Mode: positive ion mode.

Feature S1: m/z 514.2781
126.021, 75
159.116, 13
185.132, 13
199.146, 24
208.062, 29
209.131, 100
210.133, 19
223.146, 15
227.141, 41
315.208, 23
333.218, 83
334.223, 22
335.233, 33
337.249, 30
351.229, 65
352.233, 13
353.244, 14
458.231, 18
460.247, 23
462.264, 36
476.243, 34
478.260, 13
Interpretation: Tentatively CC(CCC(=O)NCCS(=O)(=O)O)C1CCC2C3C(O)CC4CC(=O)CCC4(C)C3CC(O)C12C or a related isomer (C26H43NO7S, [M+H]+). Confidence 0.52. tR 240 s.
Annotated peaks: 478.260 C26H40NO5S+ loss of 2 H2O; 460.247 C26H38NO4S+ loss of 3 H2O; 353.244 C24H33O2+ loss of C2H11NO5S; 351.229 C24H31O2+ loss of C2H13NO5S; 337.249 C24H33O+ loss of C2H11NO6S; 335.233 C24H31O+ loss of C2H13NO6S; 333.218 C24H29O+ loss of C2H15NO6S; 315.208 C24H27+ loss of C2H17NO7S; 227.141 C16H19O+; 223.146 C17H19+; 209.131 C16H17+; 199.146 C15H19+; 185.132 C14H17+; 159.116 C12H15+; 126.021 C2H8NO3S+

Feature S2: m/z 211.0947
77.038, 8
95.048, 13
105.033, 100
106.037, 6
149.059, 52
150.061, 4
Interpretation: [M+H]+ of C11H14O4, probably 2-(2-Hydroxyethoxy)ethyl benzoate, O=C(OCCOCCO)c1ccccc1. Class: Benzene and substituted derivatives. Confidence 0.75. tR 247 s.
Structure candidates for C11H14O4 [M+H]+, most likely first: 2-(2-Hydroxyethoxy)ethyl benzoate, O=C(OCCOCCO)c1ccccc1 (0.75); not listed (0.25)
Annotated peaks: 149.059 C9H9O2+ (piece *CCOC(=O)c1ccccc1); 105.033 C7H5O+ benzoyl; 95.048 C6H7O+ loss of C5H8O3; 77.038 C6H5+ phenyl

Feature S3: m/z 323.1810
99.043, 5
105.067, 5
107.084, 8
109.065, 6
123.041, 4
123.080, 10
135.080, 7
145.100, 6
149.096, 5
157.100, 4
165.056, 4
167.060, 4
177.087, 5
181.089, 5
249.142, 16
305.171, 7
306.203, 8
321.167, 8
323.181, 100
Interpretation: Best ion formula, uncertain: C18H27O5+. A better scan would help confirm this. Confidence 0.68. tR 248 s.
Annotated peaks: 305.171 C18H25O4+ loss of H2O; 165.056 C9H9O3+ loss of C9H18O2; 157.100 C12H13+ loss of C6H14O5; 149.096 C10H13O+ loss of C8H14O4; 145.100 C11H13+ loss of C7H14O5; 135.080 C9H11O+ loss of C9H16O4; 123.080 C8H11O+; 109.065 C7H9O+; 107.084 C8H11+; 99.043 C5H7O2+

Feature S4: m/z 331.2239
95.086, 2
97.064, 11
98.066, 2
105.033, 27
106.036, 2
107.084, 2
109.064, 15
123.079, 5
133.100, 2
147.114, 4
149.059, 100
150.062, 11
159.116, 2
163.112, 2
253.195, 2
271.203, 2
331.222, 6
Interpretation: C21H31O3+; most likely C21H30O3 as [M+H]+. No structure assigned. Class: Steroids and steroid derivatives. A better scan would help confirm this. Confidence 0.82. tR 248 s.
Structure candidates for C21H30O3 [M+H]+, most likely first: hydroxyprogesterone, CC(=O)C1(O)CCC2C3CCC4=CC(=O)CCC4(C)C3CCC21C (0.24); 16alpha-hydroxyprogesterone, CC(=O)C1C(O)CC2C3CCC4=CC(=O)CCC4(C)C3CCC21C (0.18); CC(=O)C1CCC2(O)C3CCC4=CC(=O)CCC4(C)C3CCC12C (0.04); 15beta-Hydroxyprogesterone, CC(=O)C1CC(O)C2C3CCC4=CC(=O)CCC4(C)C3CCC12C (0.04); 12b-hydroxy-pregn-4-en-3,20-dione, CC(=O)C1CCC2C3CCC4=CC(=O)CCC4(C)C3CC(O)C12C (0.03); not listed (0.47)
Annotated peaks: 331.222 C21H31O3+ (precursor); 149.059 C9H9O2+ loss of C12H22O; 123.079 C8H11O+; 109.064 C7H9O+; 105.033 C7H5O+; 97.064 C6H9O+

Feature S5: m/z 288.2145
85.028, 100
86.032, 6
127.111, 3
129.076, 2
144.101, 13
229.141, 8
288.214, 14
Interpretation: Best ion formula, uncertain: C15H30NO4+. A better scan would help confirm this. Confidence 0.83. tR 252 s.
Annotated peaks: 288.214 C15H30NO4+ (precursor); 229.141 C12H21O4+ loss of C3H9N; 144.101 C7H14NO2+ loss of C8H16O2; 85.028 C4H5O2+

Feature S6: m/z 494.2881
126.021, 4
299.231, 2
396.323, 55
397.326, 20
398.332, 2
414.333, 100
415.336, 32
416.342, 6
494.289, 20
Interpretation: Best ion formula, uncertain: C27H44NO5S+. A better scan would help confirm this. tR 252 s.

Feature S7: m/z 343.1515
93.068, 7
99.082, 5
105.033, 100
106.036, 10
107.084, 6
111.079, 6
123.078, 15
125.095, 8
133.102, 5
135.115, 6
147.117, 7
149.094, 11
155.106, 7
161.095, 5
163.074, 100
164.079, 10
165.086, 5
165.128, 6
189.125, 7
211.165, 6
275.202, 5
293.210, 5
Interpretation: C20H23O5+; most likely C20H22O5 as [M+H]+. No structure assigned. Confidence 0.83. tR 257 s.
Structure candidates for C20H22O5 [M+H]+, most likely first: Di(propylene glycol) dibenzoate, CC(COCC(C)OC(=O)c1ccccc1)OC(=O)c1ccccc1 (0.23); not listed (0.77)
Annotated peaks: 189.125 C13H17O+ loss of C7H6O4; 165.128 C11H17O+ loss of C9H6O4; 163.074 C10H11O2+ loss of C10H12O3; 161.095 C11H13O+ loss of C9H10O4; 155.106 C9H15O2+ loss of C11H8O3; 147.117 C11H15+ loss of C9H8O5; 135.115 C10H15+; 133.102 C10H13+; 125.095 C8H13O+; 111.079 C7H11O+; 107.084 C8H11+; 105.033 C7H5O+; 99.082 C6H11O+; 93.068 C7H9+

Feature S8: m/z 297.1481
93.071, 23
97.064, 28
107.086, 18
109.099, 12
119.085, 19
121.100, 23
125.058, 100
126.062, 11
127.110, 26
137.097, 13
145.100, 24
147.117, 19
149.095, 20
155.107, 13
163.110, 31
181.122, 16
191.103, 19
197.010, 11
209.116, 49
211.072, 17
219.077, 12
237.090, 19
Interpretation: Best ion formula, uncertain: C19H21O3+. A better scan would help confirm this. Confidence 0.82. tR 259 s.
Annotated peaks: 237.090 C16H13O2+ loss of C3H8O; 209.116 C12H17O3+ loss of C7H4; 181.122 C11H17O2+ loss of C8H4O; 163.110 C11H15O+ loss of C8H6O2; 155.107 C9H15O2+ loss of C10H6O; 149.095 C10H13O+ loss of C9H8O2; 147.117 C11H15+ loss of C8H6O3; 145.100 C11H13+ loss of C8H8O3; 137.097 C9H13O+ loss of C10H8O2; 127.110 C8H15O+ loss of C11H6O2; 125.058 C7H9O2+ loss of C12H12O; 121.100 C9H13+ loss of C10H8O3; 119.085 C9H11+ loss of C10H10O3; 109.099 C8H13+ loss of C11H8O3; 107.086 C8H11+ loss of C11H10O3; 97.064 C6H9O+; 93.071 C7H9+

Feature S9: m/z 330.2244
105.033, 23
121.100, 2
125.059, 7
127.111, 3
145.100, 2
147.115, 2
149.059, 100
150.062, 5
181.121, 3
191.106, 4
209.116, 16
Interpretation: Best ion formula, uncertain: C17H32NO5+. A better scan would help confirm this. Confidence 0.68. tR 261 s.
Annotated peaks: 149.059 C9H9O2+ loss of C8H23NO3; 125.059 C7H9O2+; 105.033 C7H5O+

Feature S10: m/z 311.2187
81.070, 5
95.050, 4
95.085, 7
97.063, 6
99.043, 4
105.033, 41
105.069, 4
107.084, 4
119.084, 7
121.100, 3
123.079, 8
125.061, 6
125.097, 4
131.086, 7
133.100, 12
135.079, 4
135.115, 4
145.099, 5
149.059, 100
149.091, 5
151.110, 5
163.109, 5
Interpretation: Best ion formula, uncertain: C18H31O4+. Confidence 0.82. tR 264 s.
Annotated peaks: 151.110 C10H15O+ loss of C8H16O3; 149.059 C9H9O2+ loss of C9H22O2; 133.100 C10H13+ loss of C8H18O4; 131.086 C10H11+ loss of C8H20O4; 125.097 C8H13O+ loss of C10H18O3; 125.061 C7H9O2+ loss of C11H22O2; 123.079 C8H11O+ loss of C10H20O3; 119.084 C9H11+ loss of C9H20O4; 107.084 C8H11+; 105.069 C8H9+; 105.033 C7H5O+; 97.063 C6H9O+; 95.085 C7H11+; 81.070 C6H9+

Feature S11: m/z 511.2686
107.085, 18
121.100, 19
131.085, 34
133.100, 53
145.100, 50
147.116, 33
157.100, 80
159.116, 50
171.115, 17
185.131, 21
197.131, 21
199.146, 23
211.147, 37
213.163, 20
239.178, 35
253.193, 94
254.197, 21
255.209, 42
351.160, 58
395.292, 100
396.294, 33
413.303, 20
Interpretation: C27H43O7S+; most likely C27H42O7S as [M+H]+. No structure assigned. Class: Steroids and steroid derivatives. Confidence 0.75. tR 268 s.
Annotated peaks: 413.303 C27H41O3+ loss of H2O4S; 351.160 C19H27O4S+ loss of C8H16O3; 255.209 C19H27+; 253.193 C19H25+; 239.178 C18H23+; 213.163 C16H21+; 211.147 C16H19+; 199.146 C15H19+; 197.131 C15H17+; 185.131 C14H17+; 171.115 C13H15+; 159.116 C12H15+; 157.100 C12H13+; 147.116 C11H15+; 145.100 C11H13+; 133.100 C10H13+; 131.085 C10H11+; 121.100 C9H13+; 107.085 C8H11+

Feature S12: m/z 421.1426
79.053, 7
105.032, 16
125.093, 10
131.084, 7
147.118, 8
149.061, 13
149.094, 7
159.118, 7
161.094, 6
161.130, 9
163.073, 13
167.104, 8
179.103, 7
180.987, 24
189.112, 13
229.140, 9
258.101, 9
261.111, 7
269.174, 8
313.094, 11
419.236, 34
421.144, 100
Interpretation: Best ion formula, uncertain: C19H26NaO9+. A better scan would help confirm this. Confidence 0.73. tR 270 s.
Annotated peaks: 421.144 C19H26NaO9+ (precursor); 313.094 C14H17O8+ loss of C5H9NaO; 189.112 C9H17O4+; 179.103 C9H16NaO2+; 167.104 C8H16NaO2+; 149.061 C9H9O2+; 147.118 C11H15+; 125.093 C6H14NaO+

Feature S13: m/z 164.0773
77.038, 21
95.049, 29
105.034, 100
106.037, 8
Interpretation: The ion is C10H11O2+. What was isolated is the M+1 isotope of that ion. Confidence 0.91. tR 271 s.

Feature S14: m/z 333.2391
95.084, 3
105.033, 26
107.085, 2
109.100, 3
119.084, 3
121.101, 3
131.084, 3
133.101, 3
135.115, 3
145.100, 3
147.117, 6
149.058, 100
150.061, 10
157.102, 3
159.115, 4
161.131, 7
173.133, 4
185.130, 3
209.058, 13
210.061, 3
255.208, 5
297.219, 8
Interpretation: The ion is C21H33O3+. A better scan would help confirm this. Confidence 0.93. tR 274 s.
Structure candidates for C21H32O3 [M+H]+, most likely first: Alfaxalone, CC(=O)C1CCC2C3CCC4CC(O)CCC4(C)C3C(=O)CC12C (0.10); not listed (0.90)
Annotated peaks: 297.219 C21H29O+ loss of 2 H2O; 255.208 C19H27+ loss of C2H6O3; 161.131 C12H17+ loss of C9H16O3; 159.115 C12H15+ loss of C9H18O3; 149.058 C9H9O2+ loss of C12H24O; 147.117 C11H15+ loss of C10H18O3; 105.033 C7H5O+

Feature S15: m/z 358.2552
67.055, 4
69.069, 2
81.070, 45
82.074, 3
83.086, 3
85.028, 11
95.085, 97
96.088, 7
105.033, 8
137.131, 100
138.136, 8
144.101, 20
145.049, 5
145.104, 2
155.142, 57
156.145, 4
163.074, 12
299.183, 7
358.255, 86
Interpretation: C19H36NO5+; most likely C19H35NO5 as [M+H]+. No structure assigned. Confidence 0.79. tR 280 s.
Annotated peaks: 358.255 C19H36NO5+ (precursor); 299.183 C16H27O5+ loss of C3H9N; 163.074 C10H11O2+ loss of C9H25NO3; 155.142 C10H19O+; 145.049 C6H9O4+; 144.101 C7H14NO2+; 137.131 C10H17+; 105.033 C7H5O+; 95.085 C7H11+; 85.028 C4H5O2+; 81.070 C6H9+

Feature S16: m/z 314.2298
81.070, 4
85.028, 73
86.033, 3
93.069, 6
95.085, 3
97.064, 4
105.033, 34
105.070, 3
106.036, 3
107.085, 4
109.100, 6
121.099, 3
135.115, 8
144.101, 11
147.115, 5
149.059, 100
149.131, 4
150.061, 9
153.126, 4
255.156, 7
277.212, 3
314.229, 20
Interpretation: Best ion formula, uncertain: C17H32NO4+. A better scan would help confirm this. Confidence 0.82. tR 280 s.
Annotated peaks: 314.229 C17H32NO4+ (precursor); 255.156 C14H23O4+ loss of C3H9N; 153.126 C10H17O+ loss of C7H15NO3; 149.059 C9H9O2+ loss of C8H23NO2; 147.115 C11H15+ loss of C6H17NO4; 144.101 C7H14NO2+ loss of C10H18O2; 135.115 C10H15+ loss of C7H17NO4; 109.100 C8H13+; 105.033 C7H5O+; 93.069 C7H9+; 85.028 C4H5O2+; 81.070 C6H9+

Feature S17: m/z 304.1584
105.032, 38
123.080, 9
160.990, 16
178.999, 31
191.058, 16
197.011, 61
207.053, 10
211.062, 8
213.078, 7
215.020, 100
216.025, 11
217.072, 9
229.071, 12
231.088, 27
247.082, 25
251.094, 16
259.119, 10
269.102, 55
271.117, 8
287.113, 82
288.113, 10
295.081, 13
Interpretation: Reads as calcium adduct ion (CaC16H26NO2+). Confidence 0.56. tR 281 s.

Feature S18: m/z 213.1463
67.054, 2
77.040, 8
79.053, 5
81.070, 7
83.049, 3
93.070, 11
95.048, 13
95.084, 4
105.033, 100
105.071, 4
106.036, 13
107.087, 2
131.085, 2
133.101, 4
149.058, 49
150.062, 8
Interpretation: Best ion formula, uncertain: C12H21O3+. A better scan would help confirm this. Confidence 0.70. tR 282 s.
Annotated peaks: 105.033 C7H5O+ loss of C5H16O2; 95.084 C7H11+ loss of C5H10O3; 95.048 C6H7O+ loss of C6H14O2; 93.070 C7H9+ loss of C5H12O3; 81.070 C6H9+ loss of C6H12O3; 79.053 C6H7+ loss of C6H14O3; 77.040 C6H5+ loss of C6H16O3

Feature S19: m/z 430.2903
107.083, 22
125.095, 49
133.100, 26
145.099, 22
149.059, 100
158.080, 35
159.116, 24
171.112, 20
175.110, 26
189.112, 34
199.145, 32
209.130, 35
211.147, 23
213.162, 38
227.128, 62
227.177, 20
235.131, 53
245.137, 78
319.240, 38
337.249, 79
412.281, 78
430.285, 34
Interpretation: Best ion formula, uncertain: C26H40NO4+. Another ion of the same compound would help confirm this. Confidence 0.73. tR 287 s.
Annotated peaks: 412.281 C26H38NO3+ loss of H2O; 337.249 C24H33O+ loss of C2H7NO3; 319.240 C24H31+ loss of C2H9NO4; 235.131 C14H19O3+ loss of C12H21NO; 227.177 C17H23+; 227.128 C12H19O4+; 213.162 C16H21+; 211.147 C16H19+; 209.130 C16H17+; 199.145 C15H19+; 189.112 C9H17O4+; 175.110 C12H15O+; 159.116 C12H15+; 158.080 C7H12NO3+; 149.059 C9H9O2+; 133.100 C10H13+; 125.095 C8H13O+; 107.083 C8H11+

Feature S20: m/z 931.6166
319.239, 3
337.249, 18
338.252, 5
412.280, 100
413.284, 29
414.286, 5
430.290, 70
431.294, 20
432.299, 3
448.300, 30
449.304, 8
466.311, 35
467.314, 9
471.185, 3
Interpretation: Likely glycocholic acid, CC(CCC(=O)NCC(=O)O)C1CCC2C3C(O)CC4CC(O)CCC4(C)C3CC(O)C12C or a close isomer (C26H43NO6, [2M+H]+). Another ion of the same compound would help confirm this. Confidence 0.80. tR 287 s.

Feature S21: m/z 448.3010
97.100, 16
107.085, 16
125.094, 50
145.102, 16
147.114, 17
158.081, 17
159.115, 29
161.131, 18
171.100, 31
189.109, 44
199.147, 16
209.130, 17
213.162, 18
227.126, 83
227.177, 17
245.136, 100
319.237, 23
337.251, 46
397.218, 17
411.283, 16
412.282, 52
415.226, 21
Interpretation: The ion is C26H42NO5+. Class: Steroids and steroid derivatives. A better scan would help confirm this. Confidence 0.95. tR 288 s.
Annotated peaks: 412.282 C26H38NO3+ loss of 2 H2O; 337.251 C24H33O+ loss of C2H9NO4; 245.136 C12H21O5+; 227.177 C17H23+; 227.126 C12H19O4+; 213.162 C16H21+; 209.130 C16H17+; 199.147 C15H19+; 171.100 C9H15O3+; 161.131 C12H17+; 159.115 C12H15+; 158.081 C7H12NO3+; 145.102 C11H13+; 125.094 C8H13O+; 107.085 C8H11+; 97.100 C7H13+

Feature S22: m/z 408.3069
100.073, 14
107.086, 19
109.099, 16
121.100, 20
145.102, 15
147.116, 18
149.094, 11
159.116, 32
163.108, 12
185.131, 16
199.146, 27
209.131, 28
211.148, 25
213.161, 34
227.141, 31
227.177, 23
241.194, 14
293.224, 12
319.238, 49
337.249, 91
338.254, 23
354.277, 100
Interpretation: Tentatively CC(CCC(N)=O)C1CCC2C3C(O)CC4CC(O)CCC4(C)C3CC(O)C12C or a related isomer (C24H41NO4, [M+H]+). Class: Steroids and steroid derivatives. A better scan would help confirm this. Confidence 0.51. tR 288 s.
Structure candidates for C24H41NO4 [M+H]+, most likely first: CC(CCC(N)=O)C1CCC2C3C(O)CC4CC(O)CCC4(C)C3CC(O)C12C (0.37); CC(CCC(=O)O)C1CCC2C3C(O)CC4CC(N)CCC4(C)C3CC(O)C12C (0.04); not listed (0.59)
Annotated peaks: 354.277 C24H36NO+ loss of 3 H2O; 337.249 C24H33O+ loss of H9NO3; 319.238 C24H31+ loss of H11NO4; 293.224 C22H29+ loss of C2H13NO4; 213.161 C16H21+ loss of C8H21NO4; 211.148 C16H19+ loss of C8H23NO4; 209.131 C16H17+ loss of C8H25NO4; 199.146 C15H19+; 185.131 C14H17+; 159.116 C12H15+; 149.094 C10H13O+; 147.116 C11H15+; 145.102 C11H13+; 121.100 C9H13+; 107.086 C8H11+

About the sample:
Source: Homo sapiens
Mass spectrometer: maXis
Preparation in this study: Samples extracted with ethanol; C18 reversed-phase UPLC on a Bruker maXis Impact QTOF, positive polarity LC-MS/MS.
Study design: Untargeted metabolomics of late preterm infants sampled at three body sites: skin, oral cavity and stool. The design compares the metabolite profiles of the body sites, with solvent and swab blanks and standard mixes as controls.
Material: feces
Method: C18 RP-UPLC maXis Impact positive mode
Clinical group: healthy late preterm infant
Tags: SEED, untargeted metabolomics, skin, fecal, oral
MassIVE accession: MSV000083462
